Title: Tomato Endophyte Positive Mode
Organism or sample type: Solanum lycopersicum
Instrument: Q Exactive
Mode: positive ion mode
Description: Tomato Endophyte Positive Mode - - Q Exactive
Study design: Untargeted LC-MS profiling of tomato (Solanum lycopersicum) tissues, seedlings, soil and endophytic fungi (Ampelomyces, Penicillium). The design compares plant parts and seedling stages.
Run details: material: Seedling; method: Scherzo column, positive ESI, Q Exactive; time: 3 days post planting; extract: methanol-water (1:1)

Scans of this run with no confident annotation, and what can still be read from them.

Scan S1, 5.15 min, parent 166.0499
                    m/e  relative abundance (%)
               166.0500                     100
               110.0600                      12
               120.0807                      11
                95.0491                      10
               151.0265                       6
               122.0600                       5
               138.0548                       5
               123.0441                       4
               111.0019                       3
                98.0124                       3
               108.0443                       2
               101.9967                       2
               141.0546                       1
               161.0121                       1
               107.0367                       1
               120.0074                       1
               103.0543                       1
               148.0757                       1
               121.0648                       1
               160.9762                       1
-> C8H8NO3+; most likely C8H7NO3 as [M+H]+. No structure assigned.
Peaks: 95.0491: C6H7O+ (C2HNO2 lost); 108.0443: C6H6NO+ (C2H2O2 lost); 110.0600: C6H8NO+ (C2O2 lost); 122.0600: C7H8NO+ (CO2 lost); 123.0441: C7H7O2+ (HNCO lost); 138.0548: C7H8NO2+ (CO lost); 151.0265: C7H5NO3+•; 166.0500: C8H8NO3+ (precursor)
Ranked candidates for C8H7NO3 [M+H]+: Coixol, COc1ccc2nc(O)oc2c1, p=0.45; 5-methoxy-3H-1,3-benzoxazol-2-one, COc1ccc2oc(=O)[nH]c2c1, p=0.11; other, p=0.44

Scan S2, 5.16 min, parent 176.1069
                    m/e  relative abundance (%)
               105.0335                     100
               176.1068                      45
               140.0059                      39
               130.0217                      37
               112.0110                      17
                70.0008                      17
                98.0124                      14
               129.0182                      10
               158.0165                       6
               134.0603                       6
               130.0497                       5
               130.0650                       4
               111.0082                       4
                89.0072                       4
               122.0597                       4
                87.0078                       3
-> Tentative composition C11H14NO+.

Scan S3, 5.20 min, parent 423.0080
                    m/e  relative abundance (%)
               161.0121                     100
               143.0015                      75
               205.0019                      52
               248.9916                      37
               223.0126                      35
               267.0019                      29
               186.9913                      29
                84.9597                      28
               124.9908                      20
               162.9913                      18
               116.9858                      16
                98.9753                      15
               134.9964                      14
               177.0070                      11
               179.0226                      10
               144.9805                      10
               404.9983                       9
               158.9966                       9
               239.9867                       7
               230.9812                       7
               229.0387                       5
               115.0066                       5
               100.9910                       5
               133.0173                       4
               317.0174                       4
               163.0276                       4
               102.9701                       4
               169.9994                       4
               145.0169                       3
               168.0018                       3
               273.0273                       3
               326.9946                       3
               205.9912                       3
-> Likely metal adduct ion.

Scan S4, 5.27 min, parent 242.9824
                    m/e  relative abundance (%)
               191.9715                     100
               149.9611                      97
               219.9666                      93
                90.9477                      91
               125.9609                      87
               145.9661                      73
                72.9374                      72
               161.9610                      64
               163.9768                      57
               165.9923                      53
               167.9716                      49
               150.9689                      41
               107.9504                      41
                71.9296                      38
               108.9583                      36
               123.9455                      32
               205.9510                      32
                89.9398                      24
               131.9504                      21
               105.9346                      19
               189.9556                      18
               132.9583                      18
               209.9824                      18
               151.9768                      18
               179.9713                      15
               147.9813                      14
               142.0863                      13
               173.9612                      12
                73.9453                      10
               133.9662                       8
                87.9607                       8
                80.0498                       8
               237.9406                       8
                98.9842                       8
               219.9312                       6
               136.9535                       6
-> Likely inorganic or metal-containing ion.

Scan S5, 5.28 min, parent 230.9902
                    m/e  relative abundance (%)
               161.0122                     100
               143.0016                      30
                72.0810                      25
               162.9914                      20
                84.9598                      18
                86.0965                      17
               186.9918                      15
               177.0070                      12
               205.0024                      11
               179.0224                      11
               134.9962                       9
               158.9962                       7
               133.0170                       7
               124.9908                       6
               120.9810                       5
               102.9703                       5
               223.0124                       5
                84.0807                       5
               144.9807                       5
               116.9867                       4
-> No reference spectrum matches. No formula scored well.

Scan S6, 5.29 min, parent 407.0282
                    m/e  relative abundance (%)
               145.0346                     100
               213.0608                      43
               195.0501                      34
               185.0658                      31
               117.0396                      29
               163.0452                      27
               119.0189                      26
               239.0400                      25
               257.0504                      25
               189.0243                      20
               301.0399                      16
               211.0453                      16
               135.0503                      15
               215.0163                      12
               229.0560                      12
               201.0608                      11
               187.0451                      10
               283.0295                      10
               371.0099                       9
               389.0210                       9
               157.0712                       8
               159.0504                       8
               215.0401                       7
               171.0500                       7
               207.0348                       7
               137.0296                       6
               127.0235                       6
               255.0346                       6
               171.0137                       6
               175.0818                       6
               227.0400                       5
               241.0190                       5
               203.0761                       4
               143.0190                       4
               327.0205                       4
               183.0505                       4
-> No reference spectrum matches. No formula scored well.

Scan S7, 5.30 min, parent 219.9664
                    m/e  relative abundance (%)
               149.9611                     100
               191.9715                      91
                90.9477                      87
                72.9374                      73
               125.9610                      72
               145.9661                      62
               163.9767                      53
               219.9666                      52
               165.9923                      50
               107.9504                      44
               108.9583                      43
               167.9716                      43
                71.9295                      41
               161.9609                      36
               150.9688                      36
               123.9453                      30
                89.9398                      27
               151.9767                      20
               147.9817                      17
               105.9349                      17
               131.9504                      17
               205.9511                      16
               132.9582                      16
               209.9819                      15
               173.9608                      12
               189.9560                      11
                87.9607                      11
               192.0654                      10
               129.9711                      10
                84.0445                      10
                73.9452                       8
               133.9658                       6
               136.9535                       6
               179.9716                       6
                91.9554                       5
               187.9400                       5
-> Likely inorganic or metal-containing ion.

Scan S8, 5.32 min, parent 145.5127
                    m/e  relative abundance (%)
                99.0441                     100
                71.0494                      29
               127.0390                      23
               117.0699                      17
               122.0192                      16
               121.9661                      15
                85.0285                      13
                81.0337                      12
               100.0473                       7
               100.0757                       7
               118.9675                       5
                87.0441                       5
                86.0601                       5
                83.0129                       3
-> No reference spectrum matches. No formula scored well.

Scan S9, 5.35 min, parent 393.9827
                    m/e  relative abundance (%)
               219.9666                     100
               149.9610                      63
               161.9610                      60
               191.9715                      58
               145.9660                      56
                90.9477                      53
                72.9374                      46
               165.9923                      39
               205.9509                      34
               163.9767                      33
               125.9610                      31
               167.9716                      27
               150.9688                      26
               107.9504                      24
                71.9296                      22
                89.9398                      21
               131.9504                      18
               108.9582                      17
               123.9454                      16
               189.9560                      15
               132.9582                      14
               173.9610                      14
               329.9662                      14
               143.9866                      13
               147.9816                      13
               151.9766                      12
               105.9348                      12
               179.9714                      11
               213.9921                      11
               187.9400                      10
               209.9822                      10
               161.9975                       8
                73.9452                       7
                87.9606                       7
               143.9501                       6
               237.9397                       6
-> Likely inorganic or metal-containing ion.

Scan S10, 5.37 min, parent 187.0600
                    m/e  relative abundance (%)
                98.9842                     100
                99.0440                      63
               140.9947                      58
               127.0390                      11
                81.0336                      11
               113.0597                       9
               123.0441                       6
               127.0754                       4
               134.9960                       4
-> C8H11O5+; most likely C8H10O5 as [M+H]+. No structure assigned. Some main peaks are unassigned, so the spectrum may be mixed.

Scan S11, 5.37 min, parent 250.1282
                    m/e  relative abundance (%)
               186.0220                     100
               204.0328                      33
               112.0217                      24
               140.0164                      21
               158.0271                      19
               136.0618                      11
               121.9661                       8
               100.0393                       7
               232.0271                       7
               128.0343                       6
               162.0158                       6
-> Tentative composition C10H20NO6+. Another ion of the same compound would help confirm this. Some main peaks are unassigned, so the spectrum may be mixed.

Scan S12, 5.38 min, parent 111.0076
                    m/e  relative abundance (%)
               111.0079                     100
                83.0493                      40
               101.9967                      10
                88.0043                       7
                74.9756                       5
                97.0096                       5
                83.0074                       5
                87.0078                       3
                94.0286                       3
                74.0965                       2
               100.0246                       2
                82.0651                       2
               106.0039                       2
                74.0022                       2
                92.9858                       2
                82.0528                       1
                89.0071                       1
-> Ion formula C5H3O3+; adduct and structure open. May be an in-source fragment.

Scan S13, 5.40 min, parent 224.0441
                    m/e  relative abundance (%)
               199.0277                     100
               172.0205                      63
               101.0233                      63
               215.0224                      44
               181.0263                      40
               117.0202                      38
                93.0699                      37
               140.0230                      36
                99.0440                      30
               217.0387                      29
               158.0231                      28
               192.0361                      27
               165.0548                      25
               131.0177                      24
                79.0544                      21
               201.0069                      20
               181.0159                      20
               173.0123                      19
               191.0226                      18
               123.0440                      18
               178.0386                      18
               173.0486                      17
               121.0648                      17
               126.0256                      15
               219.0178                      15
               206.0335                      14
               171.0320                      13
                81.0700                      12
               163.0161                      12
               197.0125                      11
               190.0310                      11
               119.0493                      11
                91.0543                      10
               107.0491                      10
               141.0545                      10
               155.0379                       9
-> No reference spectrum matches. No formula scored well. Neutral losses: H2O to 206.0335, CH2O2 to 178.0386. By mass alone: 101.0233 C4H5O3+.

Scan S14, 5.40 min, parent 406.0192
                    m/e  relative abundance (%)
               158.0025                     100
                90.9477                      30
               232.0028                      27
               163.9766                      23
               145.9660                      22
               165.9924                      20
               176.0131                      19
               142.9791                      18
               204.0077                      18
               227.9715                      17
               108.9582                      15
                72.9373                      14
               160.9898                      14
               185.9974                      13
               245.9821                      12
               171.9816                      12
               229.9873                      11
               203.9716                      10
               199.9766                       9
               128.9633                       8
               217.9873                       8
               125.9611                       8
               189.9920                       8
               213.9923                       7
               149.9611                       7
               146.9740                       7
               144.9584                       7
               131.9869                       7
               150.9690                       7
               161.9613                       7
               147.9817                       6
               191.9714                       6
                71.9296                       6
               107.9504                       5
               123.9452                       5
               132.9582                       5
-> Likely inorganic or metal-containing ion.

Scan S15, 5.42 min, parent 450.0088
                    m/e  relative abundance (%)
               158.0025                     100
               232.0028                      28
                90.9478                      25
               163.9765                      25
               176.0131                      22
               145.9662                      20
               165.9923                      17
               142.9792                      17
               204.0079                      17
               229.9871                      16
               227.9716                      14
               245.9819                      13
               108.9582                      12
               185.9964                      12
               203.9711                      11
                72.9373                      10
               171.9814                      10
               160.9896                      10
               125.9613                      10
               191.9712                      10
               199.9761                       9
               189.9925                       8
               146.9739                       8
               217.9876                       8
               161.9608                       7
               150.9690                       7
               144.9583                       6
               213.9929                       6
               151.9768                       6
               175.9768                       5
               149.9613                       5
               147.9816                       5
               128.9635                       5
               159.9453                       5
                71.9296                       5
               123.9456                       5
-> Likely inorganic or metal-containing ion.

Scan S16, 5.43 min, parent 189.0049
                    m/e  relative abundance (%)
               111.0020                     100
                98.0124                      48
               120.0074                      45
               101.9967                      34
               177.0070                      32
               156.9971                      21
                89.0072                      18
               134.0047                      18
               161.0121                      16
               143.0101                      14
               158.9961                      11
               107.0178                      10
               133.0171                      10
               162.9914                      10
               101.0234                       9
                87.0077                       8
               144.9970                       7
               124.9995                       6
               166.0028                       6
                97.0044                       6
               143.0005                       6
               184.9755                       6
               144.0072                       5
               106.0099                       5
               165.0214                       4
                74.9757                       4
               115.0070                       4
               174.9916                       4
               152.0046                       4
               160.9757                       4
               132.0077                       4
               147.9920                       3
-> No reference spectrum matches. No formula scored well. By mass alone: 101.0234 C4H5O3+, 87.0077 C3H3O3+.
